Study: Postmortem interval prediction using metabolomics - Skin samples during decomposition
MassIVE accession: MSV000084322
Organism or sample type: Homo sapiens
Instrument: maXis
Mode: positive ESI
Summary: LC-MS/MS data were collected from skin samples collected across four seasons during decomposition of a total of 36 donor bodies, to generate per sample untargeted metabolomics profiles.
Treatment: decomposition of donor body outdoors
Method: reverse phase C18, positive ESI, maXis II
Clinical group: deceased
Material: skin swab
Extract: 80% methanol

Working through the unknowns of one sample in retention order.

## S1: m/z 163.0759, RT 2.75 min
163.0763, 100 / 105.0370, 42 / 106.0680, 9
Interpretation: Ion formula C10H11O2+; adduct and structure open. A better scan would help confirm this.

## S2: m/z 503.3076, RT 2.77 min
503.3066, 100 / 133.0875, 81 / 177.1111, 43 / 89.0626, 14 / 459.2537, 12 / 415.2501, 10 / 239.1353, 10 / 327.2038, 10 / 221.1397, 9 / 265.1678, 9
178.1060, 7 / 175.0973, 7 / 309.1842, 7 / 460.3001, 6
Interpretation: [M+H]+ of C22H46O12, probably undecaethylene glycol, OCCOCCOCCOCCOCCOCCOCCOCCOCCOCCOCCO. Likely class: Organooxygen compounds.
Candidates for C22H46O12 [M+H]+, with the chance of each: undecaethylene glycol, OCCOCCOCCOCCOCCOCCOCCOCCOCCOCCOCCO, p=85%; other, p=15%
Fragment ions: m/z 133.0875 C6H13O3+ (*CCOCCOCCO); m/z 175.0973 C8H15O4+; m/z 177.1111 C8H17O4+ (*CCOCCOCCOCCO); m/z 221.1397 C10H21O5+ (*CCOCCOCCOCCOCCO); m/z 327.2038 C14H31O8+ (*OCCOCCOCCOCCOCCOCCOCCO); m/z 415.2501 C18H39O10+ (*OCCOCCOCCOCCOCCOCCOCCOCCOCCO); m/z 503.3066 C22H47O12+ (precursor)

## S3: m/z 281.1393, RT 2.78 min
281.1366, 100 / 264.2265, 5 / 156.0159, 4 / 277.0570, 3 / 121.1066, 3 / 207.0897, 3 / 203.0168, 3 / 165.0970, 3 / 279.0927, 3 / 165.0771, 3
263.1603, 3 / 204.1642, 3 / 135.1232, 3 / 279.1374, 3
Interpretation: Tentative composition C15H21O5+. The call may need more than this one scan.

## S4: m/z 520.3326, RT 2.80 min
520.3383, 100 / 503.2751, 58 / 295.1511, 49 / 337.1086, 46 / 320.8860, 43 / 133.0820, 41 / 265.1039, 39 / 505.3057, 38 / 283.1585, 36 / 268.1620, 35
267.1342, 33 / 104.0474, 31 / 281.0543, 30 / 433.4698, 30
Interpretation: Tentative composition C22H50NO12+. A better scan would help confirm this. Much of the strong signal is not assigned to this ion.

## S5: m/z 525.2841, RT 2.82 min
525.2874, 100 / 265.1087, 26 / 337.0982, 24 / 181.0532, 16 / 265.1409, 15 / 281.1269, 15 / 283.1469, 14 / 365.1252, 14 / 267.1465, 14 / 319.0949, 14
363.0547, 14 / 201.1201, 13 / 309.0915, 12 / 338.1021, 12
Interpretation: Tentative composition C22H46NaO12+. Another ion of the same compound would help confirm this.

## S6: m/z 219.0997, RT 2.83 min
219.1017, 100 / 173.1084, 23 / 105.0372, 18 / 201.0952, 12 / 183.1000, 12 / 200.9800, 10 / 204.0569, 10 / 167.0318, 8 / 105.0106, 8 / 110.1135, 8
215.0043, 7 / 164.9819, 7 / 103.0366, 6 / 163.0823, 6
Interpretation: Tentative composition C13H15O3+. A better scan would help confirm this.

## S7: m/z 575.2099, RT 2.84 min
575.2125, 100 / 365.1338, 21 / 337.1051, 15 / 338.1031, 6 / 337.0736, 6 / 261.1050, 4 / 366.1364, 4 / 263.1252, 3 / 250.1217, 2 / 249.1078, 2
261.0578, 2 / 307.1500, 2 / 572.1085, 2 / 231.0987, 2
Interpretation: Tentative composition C27H36NaO12+. A better scan would help confirm this.
Fragment ions: m/z 231.0987 C12H16NaO3+; m/z 249.1078 C12H18NaO4+; m/z 337.1051 C18H18NaO5+; m/z 365.1338 C20H22NaO5+; m/z 575.2125 C27H36NaO12+ (precursor)

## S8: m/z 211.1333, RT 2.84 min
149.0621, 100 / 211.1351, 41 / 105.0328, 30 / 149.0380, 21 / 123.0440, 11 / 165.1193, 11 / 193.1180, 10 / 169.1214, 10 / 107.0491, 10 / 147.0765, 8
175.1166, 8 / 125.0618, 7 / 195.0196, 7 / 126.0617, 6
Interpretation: Ion formula C12H19O3+; adduct and structure open. A better scan would help confirm this. Much of the strong signal is not assigned to this ion.

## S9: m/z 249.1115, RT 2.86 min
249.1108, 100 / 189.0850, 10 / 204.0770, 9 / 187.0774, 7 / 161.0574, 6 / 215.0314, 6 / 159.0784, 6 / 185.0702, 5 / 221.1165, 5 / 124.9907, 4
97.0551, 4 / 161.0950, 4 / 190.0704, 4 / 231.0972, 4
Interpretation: Ion formula C14H17O4+; adduct and structure open. A better scan would help confirm this.

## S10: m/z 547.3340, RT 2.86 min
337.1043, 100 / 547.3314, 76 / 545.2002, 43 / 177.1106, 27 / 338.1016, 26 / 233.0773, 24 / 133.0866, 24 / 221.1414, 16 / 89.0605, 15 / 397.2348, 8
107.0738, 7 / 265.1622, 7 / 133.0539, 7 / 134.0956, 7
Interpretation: Ion formula C24H51O13+; adduct and structure open. A better scan would help confirm this. Much of the strong signal is not assigned to this ion.

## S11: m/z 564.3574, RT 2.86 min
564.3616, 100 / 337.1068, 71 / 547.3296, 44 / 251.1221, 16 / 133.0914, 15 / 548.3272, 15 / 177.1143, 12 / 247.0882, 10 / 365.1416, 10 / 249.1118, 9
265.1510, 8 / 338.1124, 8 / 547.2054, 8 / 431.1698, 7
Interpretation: Tentative composition C24H54NO13+. A better scan would help confirm this.

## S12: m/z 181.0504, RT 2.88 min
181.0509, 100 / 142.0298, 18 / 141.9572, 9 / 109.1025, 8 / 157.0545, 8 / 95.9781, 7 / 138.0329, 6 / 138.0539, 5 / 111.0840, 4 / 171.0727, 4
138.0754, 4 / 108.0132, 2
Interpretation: Tentative composition C9H9O4+. A better scan would help confirm this.

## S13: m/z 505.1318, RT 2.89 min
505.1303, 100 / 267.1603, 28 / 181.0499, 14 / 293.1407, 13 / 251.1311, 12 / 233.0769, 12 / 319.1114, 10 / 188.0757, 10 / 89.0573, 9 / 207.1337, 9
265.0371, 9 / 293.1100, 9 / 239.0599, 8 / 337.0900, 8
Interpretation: Likely formula C22H26O12 ([M+Na]+, ion C22H26NaO12+). Likely class: Tannins. Another ion of the same compound would help confirm this.
Fragment ions: m/z 181.0499 C9H9O4+; m/z 207.1337 C11H20NaO2+; m/z 233.0769 C11H14NaO4+; m/z 265.0371 C12H9O7+; m/z 267.1603 C15H23O4+; m/z 293.1407 C16H21O5+; m/z 505.1303 C22H26NaO12+ (precursor)

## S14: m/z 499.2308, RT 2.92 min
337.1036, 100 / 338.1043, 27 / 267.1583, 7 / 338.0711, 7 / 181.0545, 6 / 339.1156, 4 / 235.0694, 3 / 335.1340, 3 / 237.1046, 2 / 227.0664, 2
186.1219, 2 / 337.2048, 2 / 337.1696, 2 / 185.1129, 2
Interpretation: Tentative composition C26H36NaO8+. Another ion of the same compound would help confirm this.
Fragment ions: m/z 337.1036 C18H18NaO5+ loss of C8H18O3

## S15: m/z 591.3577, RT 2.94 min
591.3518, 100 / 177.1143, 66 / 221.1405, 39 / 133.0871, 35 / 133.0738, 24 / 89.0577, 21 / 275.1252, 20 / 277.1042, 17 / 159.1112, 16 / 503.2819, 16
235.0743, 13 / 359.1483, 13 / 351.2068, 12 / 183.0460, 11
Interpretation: Ion formula C26H55O14+; adduct and structure open. A better scan would help confirm this.

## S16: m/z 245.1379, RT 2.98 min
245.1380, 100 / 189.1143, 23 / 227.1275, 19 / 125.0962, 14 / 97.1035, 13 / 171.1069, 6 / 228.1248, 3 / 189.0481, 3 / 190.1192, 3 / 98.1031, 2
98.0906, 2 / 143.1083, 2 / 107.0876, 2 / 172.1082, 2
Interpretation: Ion formula C12H21O5+; adduct and structure open.
Fragment ions: m/z 125.0962 C8H13O+ loss of C4H8O4; m/z 143.1083 C8H15O2+ loss of C4H6O3; m/z 189.1143 C9H17O4+ loss of C3H4O; m/z 227.1275 C12H19O4+ loss of H2O; m/z 245.1380 C12H21O5+ (precursor)

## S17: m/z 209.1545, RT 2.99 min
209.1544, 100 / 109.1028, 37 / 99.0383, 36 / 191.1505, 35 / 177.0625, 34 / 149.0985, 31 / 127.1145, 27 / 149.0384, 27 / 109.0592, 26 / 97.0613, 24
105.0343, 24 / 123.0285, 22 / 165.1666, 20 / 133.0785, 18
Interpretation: Tentative composition C13H21O2+. A better scan would help confirm this.

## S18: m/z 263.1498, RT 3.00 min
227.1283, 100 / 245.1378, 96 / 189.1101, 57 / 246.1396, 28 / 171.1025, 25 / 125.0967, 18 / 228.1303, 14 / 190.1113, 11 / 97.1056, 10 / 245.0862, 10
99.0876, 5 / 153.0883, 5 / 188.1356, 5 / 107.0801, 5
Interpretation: Likely formula C12H22O6 ([M+H]+, ion C12H23O6+). Likely class: Hydroxy acids and derivatives. A better scan would help confirm this.
Fragment ions: m/z 125.0967 C8H13O+ loss of C4H10O5; m/z 171.1025 C9H15O3+ loss of C3H8O3; m/z 227.1283 C12H19O4+ loss of 2 H2O; m/z 245.1378 C12H21O5+ loss of H2O

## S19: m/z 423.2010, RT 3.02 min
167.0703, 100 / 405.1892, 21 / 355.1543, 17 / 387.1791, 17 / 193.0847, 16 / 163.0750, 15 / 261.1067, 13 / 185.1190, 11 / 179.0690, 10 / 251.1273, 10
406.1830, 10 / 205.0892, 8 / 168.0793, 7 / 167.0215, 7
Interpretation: Tentative composition C22H31O8+.
Candidates for C22H30O8 [M+H]+, with the chance of each: 5,5'-Dimethoxysecoisolariciresinol, COc1cc(CC(CO)C(CO)Cc2cc(OC)c(O)c(OC)c2)cc(OC)c1O, p=38%; other, p=62%
Fragment ions: m/z 163.0750 C10H11O2+; m/z 167.0703 C9H11O3+; m/z 179.0690 C10H11O3+; m/z 185.1190 C10H17O3+; m/z 193.0847 C11H13O3+; m/z 251.1273 C14H19O4+ loss of C8H12O4; m/z 355.1543 C21H23O5+ loss of CH8O3; m/z 387.1791 C22H27O6+ loss of 2 H2O; m/z 405.1892 C22H29O7+ loss of H2O

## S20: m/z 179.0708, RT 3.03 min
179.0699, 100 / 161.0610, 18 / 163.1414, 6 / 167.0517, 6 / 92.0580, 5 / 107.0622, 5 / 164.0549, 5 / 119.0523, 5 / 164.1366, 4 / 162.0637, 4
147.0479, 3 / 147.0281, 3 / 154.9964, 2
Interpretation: Likely formula C10H10O3 ([M+H]+, ion C10H11O3+).

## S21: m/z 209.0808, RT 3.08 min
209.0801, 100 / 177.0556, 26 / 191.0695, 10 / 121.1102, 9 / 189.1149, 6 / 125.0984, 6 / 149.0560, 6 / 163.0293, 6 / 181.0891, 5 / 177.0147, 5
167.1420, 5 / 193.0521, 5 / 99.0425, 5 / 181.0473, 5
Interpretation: Tentative composition C11H13O4+.

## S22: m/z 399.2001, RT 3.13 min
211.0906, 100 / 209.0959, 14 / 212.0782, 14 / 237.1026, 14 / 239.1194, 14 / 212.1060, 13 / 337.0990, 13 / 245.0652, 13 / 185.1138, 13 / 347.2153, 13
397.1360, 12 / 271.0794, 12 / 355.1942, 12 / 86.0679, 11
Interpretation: Tentative composition C18H32NaO8+. Another ion of the same compound would help confirm this. Much of the strong signal is not assigned to this ion.

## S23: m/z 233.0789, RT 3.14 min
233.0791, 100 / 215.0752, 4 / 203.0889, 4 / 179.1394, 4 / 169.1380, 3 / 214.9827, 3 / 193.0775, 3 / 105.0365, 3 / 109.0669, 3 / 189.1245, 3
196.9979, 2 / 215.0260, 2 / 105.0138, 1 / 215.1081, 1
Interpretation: Tentative composition C11H14NaO4+. Another ion of the same compound would help confirm this.

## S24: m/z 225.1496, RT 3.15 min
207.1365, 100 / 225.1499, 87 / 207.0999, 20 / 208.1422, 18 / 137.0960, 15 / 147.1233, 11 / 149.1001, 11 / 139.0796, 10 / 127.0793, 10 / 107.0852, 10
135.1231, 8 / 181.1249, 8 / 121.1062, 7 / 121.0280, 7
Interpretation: Tentative composition C13H21O3+.
Fragment ions: m/z 107.0852 C8H11+ loss of C5H10O3; m/z 121.0280 C7H5O2+ loss of C6H16O; m/z 137.0960 C9H13O+ loss of C4H8O2; m/z 207.1365 C13H19O2+ loss of H2O; m/z 225.1499 C13H21O3+ (precursor)

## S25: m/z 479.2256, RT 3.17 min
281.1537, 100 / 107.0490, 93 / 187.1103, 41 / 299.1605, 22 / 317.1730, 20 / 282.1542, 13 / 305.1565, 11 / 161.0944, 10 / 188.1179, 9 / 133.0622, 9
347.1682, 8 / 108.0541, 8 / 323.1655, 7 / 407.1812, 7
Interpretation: Tentatively OCC1OC(OC(CCc2ccc(O)cc2)CC(O)CCc2ccc(O)cc2)C(O)C(O)C1O or a related isomer (C25H34O9, [M+H]+). Likely class: Diarylheptanoids.
Candidates for C25H34O9 [M+H]+, with the chance of each: OCC1OC(OC(CCc2ccc(O)cc2)CC(O)CCc2ccc(O)cc2)C(O)C(O)C1O, p=32%; OCC1OC(OC(CCc2ccc(O)cc2)C(O)CCCc2ccc(O)cc2)C(O)C(O)C1O, p=4%; other, p=64%
Fragment ions: m/z 107.0490 C7H7O+; m/z 187.1103 C13H15O+; m/z 281.1537 C19H21O2+ loss of C6H14O7; m/z 305.1565 C14H25O7+ loss of C11H10O2; m/z 317.1730 C19H25O4+ loss of C6H10O5; m/z 407.1812 C25H27O5+ loss of H8O4

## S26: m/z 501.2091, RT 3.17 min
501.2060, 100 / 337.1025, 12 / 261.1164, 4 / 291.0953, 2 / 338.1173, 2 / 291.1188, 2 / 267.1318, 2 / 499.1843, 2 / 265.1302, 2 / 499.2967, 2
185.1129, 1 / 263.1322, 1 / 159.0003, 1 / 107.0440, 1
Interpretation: Likely formula C25H34O9 ([M+Na]+, ion C25H34NaO9+). Another ion of the same compound would help confirm this.
Fragment ions: m/z 185.1129 C8H18NaO3+; m/z 265.1302 C11H21O7+; m/z 291.1188 C14H20NaO5+; m/z 337.1025 C18H18NaO5+ loss of C7H16O4; m/z 501.2060 C25H34NaO9+ (precursor)

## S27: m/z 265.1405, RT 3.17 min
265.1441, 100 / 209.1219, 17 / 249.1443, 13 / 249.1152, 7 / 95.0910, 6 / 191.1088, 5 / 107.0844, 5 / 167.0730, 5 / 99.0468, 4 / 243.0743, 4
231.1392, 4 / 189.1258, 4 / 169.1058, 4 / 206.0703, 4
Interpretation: Tentative composition C15H21O4+. A better scan would help confirm this.

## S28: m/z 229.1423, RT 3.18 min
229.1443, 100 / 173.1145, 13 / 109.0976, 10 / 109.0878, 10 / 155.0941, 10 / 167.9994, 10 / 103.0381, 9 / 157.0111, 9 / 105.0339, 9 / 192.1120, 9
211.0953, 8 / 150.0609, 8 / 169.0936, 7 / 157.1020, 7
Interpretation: Tentative composition C12H21O4+. The call may need more than this one scan.

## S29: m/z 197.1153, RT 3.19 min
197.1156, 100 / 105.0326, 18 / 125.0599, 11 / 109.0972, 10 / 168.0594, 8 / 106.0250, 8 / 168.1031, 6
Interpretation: Tentative composition C11H17O3+. A better scan would help confirm this.
